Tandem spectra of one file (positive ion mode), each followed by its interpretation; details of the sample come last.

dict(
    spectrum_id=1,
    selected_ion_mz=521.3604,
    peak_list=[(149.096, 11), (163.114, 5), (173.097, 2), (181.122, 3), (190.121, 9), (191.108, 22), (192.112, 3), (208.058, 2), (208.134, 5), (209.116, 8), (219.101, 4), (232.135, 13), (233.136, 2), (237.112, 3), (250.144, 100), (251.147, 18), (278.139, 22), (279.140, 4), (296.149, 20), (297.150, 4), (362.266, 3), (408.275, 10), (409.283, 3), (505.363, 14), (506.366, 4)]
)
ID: Ion formula C32H50NaO4+; adduct and structure open. A better scan would help confirm this. Much of the strong signal is not assigned to this ion. Retention time: 8.7 min.

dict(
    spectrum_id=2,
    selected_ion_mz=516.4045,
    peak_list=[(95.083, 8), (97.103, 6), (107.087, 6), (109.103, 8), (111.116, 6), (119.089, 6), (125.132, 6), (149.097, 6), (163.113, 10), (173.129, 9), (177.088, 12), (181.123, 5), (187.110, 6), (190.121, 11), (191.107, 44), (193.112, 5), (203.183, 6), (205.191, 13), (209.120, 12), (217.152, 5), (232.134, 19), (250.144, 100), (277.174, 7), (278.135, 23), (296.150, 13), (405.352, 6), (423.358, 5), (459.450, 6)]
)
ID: Best ion formula, uncertain: C32H54NO4+. (p = 0.83). Retention time: 8.7 min.
Annotated peaks: 111.116 C8H15+; 125.132 C9H17+; 149.097 C10H13O+; 181.123 C11H17O2+; 191.107 C12H15O2+; 209.120 C15H15N+•; 232.134 C14H18NO2+; 250.144 C14H20NO3+; 405.352 C30H45+
Possible structures for C32H50O4 [M+NH4]+ (probability): Oleanolic acid 3-acetate, CC(=O)OC1CCC2(C)C(CCC3(C)C2CC=C2C4CC(C)(C)CCC4(C(=O)O)CCC23C)C1(C)C, p=14%; none of these, p=86%

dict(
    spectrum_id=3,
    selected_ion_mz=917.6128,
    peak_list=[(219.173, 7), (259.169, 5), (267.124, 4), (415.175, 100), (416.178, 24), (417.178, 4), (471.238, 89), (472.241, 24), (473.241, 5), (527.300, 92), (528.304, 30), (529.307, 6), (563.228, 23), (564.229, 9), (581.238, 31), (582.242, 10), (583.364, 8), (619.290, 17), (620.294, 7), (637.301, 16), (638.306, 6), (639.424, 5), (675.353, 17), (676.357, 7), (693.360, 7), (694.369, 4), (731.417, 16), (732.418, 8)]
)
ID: Tentatively CC(C)(C)c1cc(CCC(=O)OCC(CO)(COC(=O)CCc2cc(C(C)(C)C)c(O)c(C(C)(C)C)c2)COC(=O)CCc2cc(C(C)(C)C)c(O)c(C(C)(C)C)c2)cc(C(C)(C)C)c1O (C56H84O10, [M+H]+). A better scan would help confirm this. (p = 0.60). Retention time: 8.7 min.
Annotated peaks: 219.173 C15H23O+; 259.169 C17H23O2+; 415.175 C23H27O7+; 471.238 C27H35O7+; 527.300 C31H43O7+; 563.228 C32H35O9+; 581.238 C32H37O10+; 583.364 C35H51O7+; 619.290 C36H43O9+; 637.301 C36H45O10+; 639.424 C39H59O7+; 675.353 C40H51O9+; 693.360 C40H53O10+; 731.417 C44H59O9+
Possible structures for C56H84O10 [M+H]+ (probability): CC(C)(C)c1cc(CCC(=O)OCC(CO)(COC(=O)CCc2cc(C(C)(C)C)c(O)c(C(C)(C)C)c2)COC(=O)CCc2cc(C(C)(C)C)c(O)c(C(C)(C)C)c2)cc(C(C)(C)C)c1O, p=60%; none of these, p=40%

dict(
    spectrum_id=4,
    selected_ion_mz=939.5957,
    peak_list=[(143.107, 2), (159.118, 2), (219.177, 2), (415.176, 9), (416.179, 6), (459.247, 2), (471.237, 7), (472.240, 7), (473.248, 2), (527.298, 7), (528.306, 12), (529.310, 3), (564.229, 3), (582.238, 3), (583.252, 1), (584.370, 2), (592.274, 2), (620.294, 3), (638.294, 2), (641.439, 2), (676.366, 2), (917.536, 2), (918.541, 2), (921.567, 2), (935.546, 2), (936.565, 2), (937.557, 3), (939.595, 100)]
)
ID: Tentatively CC(C)(C)c1cc(CCC(=O)OCC(CO)(COC(=O)CCc2cc(C(C)(C)C)c(O)c(C(C)(C)C)c2)COC(=O)CCc2cc(C(C)(C)C)c(O)c(C(C)(C)C)c2)cc(C(C)(C)C)c1O (C56H84O10, [M+Na]+). Another ion of the same compound would help confirm this. (p = 0.67). Retention time: 8.7 min.
Annotated peaks: 143.107 C8H15O2+; 159.118 C12H15+; 415.176 C23H27O7+; 416.179 C21H29NaO7+•; 472.240 C34H32O2+•; 473.248 C34H33O2+; 620.294 C34H45NaO9+•; 939.595 C56H84NaO10+ (precursor)

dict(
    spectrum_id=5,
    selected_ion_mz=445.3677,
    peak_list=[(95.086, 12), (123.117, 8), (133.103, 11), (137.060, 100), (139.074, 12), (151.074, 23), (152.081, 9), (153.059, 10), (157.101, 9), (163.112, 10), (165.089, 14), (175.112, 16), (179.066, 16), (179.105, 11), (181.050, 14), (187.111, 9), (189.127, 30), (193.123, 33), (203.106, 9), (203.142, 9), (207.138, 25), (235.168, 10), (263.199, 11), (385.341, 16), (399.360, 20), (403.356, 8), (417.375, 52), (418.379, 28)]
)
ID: Best ion formula, uncertain: C29H49O3+. (p = 0.55). Retention time: 8.7 min.
Annotated peaks: 95.086 C7H11+; 123.117 C9H15+; 137.060 C8H9O2+; 157.101 C12H13+; 163.112 C11H15O+; 175.112 C12H15O+; 187.111 C13H15O+; 189.127 C13H17O+; 193.123 C12H17O2+; 203.106 C13H15O2+; 207.138 C13H19O2+; 263.199 C17H27O2+; 399.360 C28H47O+ (loss of CH2O2); 403.356 C27H47O2+ (loss of C2H2O)

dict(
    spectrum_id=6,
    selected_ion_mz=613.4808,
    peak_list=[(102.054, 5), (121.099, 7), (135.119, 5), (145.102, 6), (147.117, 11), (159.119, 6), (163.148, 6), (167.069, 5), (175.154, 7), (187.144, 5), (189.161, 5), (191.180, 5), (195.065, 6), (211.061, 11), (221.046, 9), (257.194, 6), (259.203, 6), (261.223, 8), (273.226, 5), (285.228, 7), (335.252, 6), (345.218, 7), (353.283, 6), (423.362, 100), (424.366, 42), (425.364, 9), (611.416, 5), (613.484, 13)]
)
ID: Likely formula C39H64O5 ([M+H]+, ion C39H65O5+). Class: Glycerolipids. A better scan would help confirm this. (p = 0.90). Retention time: 8.8 min.
Annotated peaks: 145.102 C11H13+; 147.117 C11H15+; 163.148 C12H19+; 191.180 C14H23+; 195.065 C10H11O4+; 353.283 C25H37O+; 423.362 C30H47O+; 613.484 C39H65O5+ (precursor)

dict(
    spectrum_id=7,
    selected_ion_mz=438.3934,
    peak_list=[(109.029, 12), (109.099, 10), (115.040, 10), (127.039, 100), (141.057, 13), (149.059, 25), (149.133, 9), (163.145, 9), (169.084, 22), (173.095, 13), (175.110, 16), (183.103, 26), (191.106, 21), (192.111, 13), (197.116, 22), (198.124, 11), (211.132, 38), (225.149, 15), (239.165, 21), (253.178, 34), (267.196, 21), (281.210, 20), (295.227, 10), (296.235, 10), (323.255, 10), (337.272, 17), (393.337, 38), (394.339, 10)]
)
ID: Best ion formula, uncertain: C27H52NO3+. A better scan would help confirm this. (p = 0.81). Retention time: 8.8 min.
Annotated peaks: 109.029 C6H5O2+; 127.039 C6H7O3+; 149.059 C9H9O2+; 149.133 C11H17+; 173.095 C12H13O+; 191.106 C12H15O2+; 197.116 C11H17O3+; 211.132 C12H19O3+; 225.149 C13H21O3+; 239.165 C14H23O3+; 267.196 C16H27O3+; 281.210 C17H29O3+; 295.227 C18H31O3+; 337.272 C21H37O3+; 393.337 C25H45O3+ (loss of C2H7N)

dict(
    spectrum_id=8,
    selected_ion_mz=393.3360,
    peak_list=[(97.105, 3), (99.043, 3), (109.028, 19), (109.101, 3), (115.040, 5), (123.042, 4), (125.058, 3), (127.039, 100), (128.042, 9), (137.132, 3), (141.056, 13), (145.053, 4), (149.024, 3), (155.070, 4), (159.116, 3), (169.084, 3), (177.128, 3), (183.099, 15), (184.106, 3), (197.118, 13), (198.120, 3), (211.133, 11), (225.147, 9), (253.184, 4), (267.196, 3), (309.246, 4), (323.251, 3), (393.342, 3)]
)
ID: Best ion formula, uncertain: C25H45O3+. A better scan would help confirm this. (p = 0.81). Retention time: 8.8 min.
Annotated peaks: 109.028 C6H5O2+; 127.039 C6H7O3+; 155.070 C8H11O3+; 197.118 C11H17O3+; 211.133 C12H19O3+; 225.147 C13H21O3+
Possible structures for C25H44O3 [M+H]+ (probability): CCC1C(O)C2C3CCC(C(C)CCO)C3(C)CCC2C2(C)CCC(O)CC12, p=9%; 3-(8-butylpentadecan-8-yloxy)benzene-1,2-diol, CCCCCCCC(CCCC)(CCCCCCC)Oc1cccc(O)c1O, p=4%; 3-(6-pentyltetradecan-6-yloxy)benzene-1,2-diol, CCCCCCCCC(CCCCC)(CCCCC)Oc1cccc(O)c1O, p=4%; 3-(7-hexyltridecan-7-yloxy)benzene-1,2-diol, CCCCCCC(CCCCCC)(CCCCCC)Oc1cccc(O)c1O, p=3%; none of these, p=80%

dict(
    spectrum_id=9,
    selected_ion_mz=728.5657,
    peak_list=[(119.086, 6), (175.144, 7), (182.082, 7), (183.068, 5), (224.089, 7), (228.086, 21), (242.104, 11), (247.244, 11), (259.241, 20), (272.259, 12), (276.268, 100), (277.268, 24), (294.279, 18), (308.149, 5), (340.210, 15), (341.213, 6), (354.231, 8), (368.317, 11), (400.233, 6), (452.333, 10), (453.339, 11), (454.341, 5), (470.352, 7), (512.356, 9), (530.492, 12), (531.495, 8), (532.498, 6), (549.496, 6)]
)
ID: Probably HexCer 35:2;O3, C41H77NO9, as [M+H]+. (p = 0.89). Retention time: 8.8 min.
Annotated peaks: 119.086 C9H11+; 182.082 C9H12NO3+; 228.086 C10H14NO5+; 259.241 C19H31+; 272.259 C16H34NO2+; 276.268 C19H34N+; 294.279 C19H36NO+; 308.149 C16H22NO5+; 340.210 C18H30NO5+; 368.317 C22H42NO3+; 400.233 C20H34NO7+; 512.356 C28H50NO7+; 530.492 C35H64NO2+; 531.495 C39H63+

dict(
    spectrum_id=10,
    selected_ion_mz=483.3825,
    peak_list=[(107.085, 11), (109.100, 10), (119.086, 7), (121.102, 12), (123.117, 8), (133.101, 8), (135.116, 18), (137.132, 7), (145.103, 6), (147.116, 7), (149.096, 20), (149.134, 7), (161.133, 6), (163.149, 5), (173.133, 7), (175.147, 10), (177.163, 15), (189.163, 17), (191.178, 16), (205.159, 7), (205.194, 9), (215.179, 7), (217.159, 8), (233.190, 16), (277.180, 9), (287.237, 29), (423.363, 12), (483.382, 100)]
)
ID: Tentatively CC(=O)OC1CCC2(C)C(CCC3(C)C2C(=O)C=C2C4C(C)C(C)CCC4(C)CCC23C)C1(C)C or a related isomer (C32H50O3, [M+H]+). Class: Prenol lipids. (p = 0.50). Retention time: 8.8 min.
Annotated peaks: 107.085 C8H11+; 109.100 C8H13+; 119.086 C9H11+; 121.102 C9H13+; 123.117 C9H15+; 133.101 C10H13+; 135.116 C10H15+; 137.132 C10H17+; 149.096 C10H13O+; 161.133 C12H17+; 173.133 C13H17+; 177.163 C13H21+; 189.163 C14H21+; 205.159 C14H21O+; 205.194 C15H25+; 215.179 C16H23+; 217.159 C15H21O+; 233.190 C16H25O+; 277.180 C17H25O3+; 287.237 C20H31O+; 423.363 C30H47O+ (loss of C2H4O2); 483.382 C32H51O3+ (precursor)
Possible structures for C32H50O3 [M+H]+ (probability): CC(=O)OC1CCC2(C)C(CCC3(C)C2C(=O)C=C2C4C(C)C(C)CCC4(C)CCC23C)C1(C)C, p=17%; CC(=O)OC1CCC2(C)C(CCC3(C)C2C(=O)C=C2C4CC(C)(C)CCC4(C)CCC23C)C1(C)C, p=9%; CC(=O)OC1CCC2(C)C3=CC(=O)C4C5CC(C)(C)CCC5(C)CCC4(C)C3(C)CCC2C1(C)C, p=4%; CC(=O)OC1CCC2(C)C(CCC3(C)C2C(=O)C=C2C4C(C(C)C)CCC4(C)CCC23C)C1(C)C, p=4%; none of these, p=66%

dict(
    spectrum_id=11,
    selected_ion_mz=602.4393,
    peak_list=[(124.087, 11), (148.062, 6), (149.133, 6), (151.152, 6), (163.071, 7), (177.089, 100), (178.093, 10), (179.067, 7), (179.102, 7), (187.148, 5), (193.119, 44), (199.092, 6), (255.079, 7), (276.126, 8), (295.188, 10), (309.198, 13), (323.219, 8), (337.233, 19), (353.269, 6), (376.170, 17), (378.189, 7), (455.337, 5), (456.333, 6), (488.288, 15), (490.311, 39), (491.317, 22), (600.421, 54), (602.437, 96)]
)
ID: Best ion formula, uncertain: C34H61NNaO6+. A better scan would help confirm this. (p = 0.80). Retention time: 8.9 min.
Annotated peaks: 149.133 C11H17+; 177.089 C9H14NaO2+; 187.148 C14H19+; 193.119 C10H18NaO2+; 295.188 C15H28NaO4+; 323.219 C17H32NaO4+; 337.233 C18H34NaO4+; 353.269 C21H37O4+; 378.189 C18H29NNaO6+; 455.337 C26H47O6+; 456.333 C25H46NO6+; 490.311 C26H45NNaO6+; 602.437 C34H61NNaO6+ (precursor)

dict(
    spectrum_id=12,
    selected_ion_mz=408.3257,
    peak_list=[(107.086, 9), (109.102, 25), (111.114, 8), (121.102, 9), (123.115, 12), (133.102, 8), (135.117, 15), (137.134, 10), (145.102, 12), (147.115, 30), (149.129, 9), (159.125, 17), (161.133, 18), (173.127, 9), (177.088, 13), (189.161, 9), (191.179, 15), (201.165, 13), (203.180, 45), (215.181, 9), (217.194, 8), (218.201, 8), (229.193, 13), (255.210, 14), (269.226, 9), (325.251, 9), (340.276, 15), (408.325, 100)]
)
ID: Best ion formula, uncertain: C28H42NO+. A better scan would help confirm this. Retention time: 8.9 min.

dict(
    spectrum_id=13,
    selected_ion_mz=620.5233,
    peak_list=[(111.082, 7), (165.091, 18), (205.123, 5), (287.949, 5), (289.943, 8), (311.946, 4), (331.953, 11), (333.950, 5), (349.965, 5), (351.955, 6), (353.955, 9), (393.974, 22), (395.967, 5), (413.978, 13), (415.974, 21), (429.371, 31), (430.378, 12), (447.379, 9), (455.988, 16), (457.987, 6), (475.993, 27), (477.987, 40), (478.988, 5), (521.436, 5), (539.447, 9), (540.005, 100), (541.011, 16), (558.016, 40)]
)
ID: Best ion formula, uncertain: C38H70NO5+. Much of the strong signal is not assigned to this ion. Retention time: 8.9 min.

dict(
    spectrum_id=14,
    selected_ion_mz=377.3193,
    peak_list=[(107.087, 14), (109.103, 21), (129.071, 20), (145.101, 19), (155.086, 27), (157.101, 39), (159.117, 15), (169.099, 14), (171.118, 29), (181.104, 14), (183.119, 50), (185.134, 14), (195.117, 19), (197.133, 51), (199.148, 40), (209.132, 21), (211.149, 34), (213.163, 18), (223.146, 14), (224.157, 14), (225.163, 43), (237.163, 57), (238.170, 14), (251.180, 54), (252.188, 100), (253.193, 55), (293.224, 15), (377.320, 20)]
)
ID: Best ion formula, uncertain: C28H41+. (p = 0.73). Retention time: 8.9 min.
Annotated peaks: 145.101 C11H13+; 155.086 C12H11+; 157.101 C12H13+; 159.117 C12H15+; 171.118 C13H15+; 195.117 C15H15+; 197.133 C15H17+; 199.148 C15H19+; 209.132 C16H17+; 211.149 C16H19+; 213.163 C16H21+; 225.163 C17H21+; 237.163 C18H21+; 251.180 C19H23+; 252.188 C19H24+•; 377.320 C28H41+ (precursor)
Possible structures (probability): CC(C)C(C)C=CC(C)C1CC=C2C3=C(CCC21C)C1(C)CCC(O)CC1=CC3 as [M+H-H2O]+, p=8%; CC(C)C(C)C=CC(C)C1CCC2C3=CC=C4C=CCCC4(C)C3=CCC21C as [M+H]+, p=7%; none of these, p=85%

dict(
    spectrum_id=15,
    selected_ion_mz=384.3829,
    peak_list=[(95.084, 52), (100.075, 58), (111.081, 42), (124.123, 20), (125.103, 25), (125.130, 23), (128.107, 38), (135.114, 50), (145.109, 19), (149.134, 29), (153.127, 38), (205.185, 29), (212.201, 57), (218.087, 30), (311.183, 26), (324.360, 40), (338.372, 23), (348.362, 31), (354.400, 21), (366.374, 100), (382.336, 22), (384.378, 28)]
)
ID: Ion formula C24H50NO2+; adduct and structure open. Retention time: 9.0 min.

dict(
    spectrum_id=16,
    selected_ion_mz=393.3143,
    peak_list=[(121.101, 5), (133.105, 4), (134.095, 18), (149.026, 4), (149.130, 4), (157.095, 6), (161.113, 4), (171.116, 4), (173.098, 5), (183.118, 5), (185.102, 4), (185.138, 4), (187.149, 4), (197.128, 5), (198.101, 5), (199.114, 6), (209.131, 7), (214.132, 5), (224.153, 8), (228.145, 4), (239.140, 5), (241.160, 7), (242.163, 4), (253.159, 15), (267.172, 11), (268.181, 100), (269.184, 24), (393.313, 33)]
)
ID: Best ion formula, uncertain: C28H41O+. A better scan would help confirm this. (p = 0.84). Retention time: 9.0 min.
Annotated peaks: 121.101 C9H13+; 171.116 C13H15+; 241.160 C17H21O+; 253.159 C18H21O+; 268.181 C19H24O+•; 393.313 C28H41O+ (precursor)
Possible structures (probability): Ergosterol peroxide, CC(C)C(C)C=CC(C)C1CCC2C1(C)CCC1C23C=CC2(CC(O)CCC12C)OO3 as [M+H-2H2O]+, p=19%; 1alpha,25-dihydroxyvitamin D2, C=C1C(=CC=C2CCCC3(C)C2CCC3C(C)C=CC(C)C(C)(C)O)CC(O)CC1O as [M+H-2H2O]+, p=8%; C=C1CCC(O)CC1=CC=C1C=CCC2(C)C1CCC2C(C)C=CC(=C)C(C)C as [M+H]+, p=5%; C=C(C=CC(C)C1CCC2C3=CC=C4CCCCC4(C)C3CCC21C)C(C)C=O as [M+H]+, p=5%; none of these, p=63%

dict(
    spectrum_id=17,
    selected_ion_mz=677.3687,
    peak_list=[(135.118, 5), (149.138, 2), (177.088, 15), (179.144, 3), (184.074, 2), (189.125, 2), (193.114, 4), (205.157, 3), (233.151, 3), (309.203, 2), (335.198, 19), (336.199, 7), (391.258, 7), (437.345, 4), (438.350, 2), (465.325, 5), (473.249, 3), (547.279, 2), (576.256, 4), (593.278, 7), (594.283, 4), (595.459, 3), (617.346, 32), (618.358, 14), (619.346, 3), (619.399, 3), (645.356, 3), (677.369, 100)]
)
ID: Best ion formula, uncertain: C41H49N4O5+. (p = 0.60). Retention time: 9.0 min.
Annotated peaks: 179.144 C12H19O+; 233.151 C10H21N2O4+; 335.198 C21H25N3O+•; 391.258 C22H35N2O4+; 465.325 C33H41N2+; 473.249 C34H33O2+; 593.278 C35H37N4O5+ (loss of C6H12); 594.283 C35H38N4O5+•; 617.346 C39H45N4O3+ (loss of C2H4O2); 677.369 C41H49N4O5+ (precursor)

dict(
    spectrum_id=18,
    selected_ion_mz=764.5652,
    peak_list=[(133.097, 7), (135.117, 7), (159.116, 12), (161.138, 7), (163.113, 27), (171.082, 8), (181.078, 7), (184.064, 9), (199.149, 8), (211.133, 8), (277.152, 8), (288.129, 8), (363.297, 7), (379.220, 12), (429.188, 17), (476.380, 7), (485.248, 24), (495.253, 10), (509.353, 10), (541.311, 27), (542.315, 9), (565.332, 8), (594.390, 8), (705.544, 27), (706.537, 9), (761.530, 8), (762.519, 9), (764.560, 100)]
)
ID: Best ion formula, uncertain: C42H79NNaO9+. Another ion of the same compound would help confirm this. Retention time: 9.1 min.

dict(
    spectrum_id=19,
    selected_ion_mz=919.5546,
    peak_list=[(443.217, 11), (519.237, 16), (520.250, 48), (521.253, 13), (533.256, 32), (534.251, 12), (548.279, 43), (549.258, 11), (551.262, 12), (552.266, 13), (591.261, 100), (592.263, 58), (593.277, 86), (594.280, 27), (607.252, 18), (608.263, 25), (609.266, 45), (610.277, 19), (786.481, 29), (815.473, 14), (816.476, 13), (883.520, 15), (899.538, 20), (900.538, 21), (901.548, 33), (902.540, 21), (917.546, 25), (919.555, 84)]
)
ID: Likely formula C55H74N4O8 ([M+H]+, ion C55H75N4O8+). (p = 0.75). Retention time: 9.1 min.
Annotated peaks: 443.217 C24H31N2O6+; 520.250 C34H34NO4+; 534.251 C34H34N2O4+•; 548.279 C36H38NO4+; 549.258 C31H37N2O7+; 551.262 C32H39O8+; 552.266 C39H36O3+•; 591.261 C35H35N4O5+; 592.263 C32H38N3O8+; 593.277 C35H37N4O5+; 607.252 C35H35N4O6+; 608.263 C37H38NO7+; 610.277 C37H40NO7+; 815.473 C50H63N4O6+; 816.476 C54H62N3O4+; 900.538 C55H72N4O7+•; 901.548 C55H73N4O7+ (loss of H2O); 919.555 C55H75N4O8+ (precursor)

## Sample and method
Source: Atta texana
Mass spectrometer: maXis
Extract: dichloromethane-methanol (2:1)
Method: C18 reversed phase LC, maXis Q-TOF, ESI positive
Setting: fungus garden layer C
Material: fungus garden
Project: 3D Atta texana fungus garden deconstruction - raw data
Keywords: Atta texana, Fungus-growing Atta texana
Accession: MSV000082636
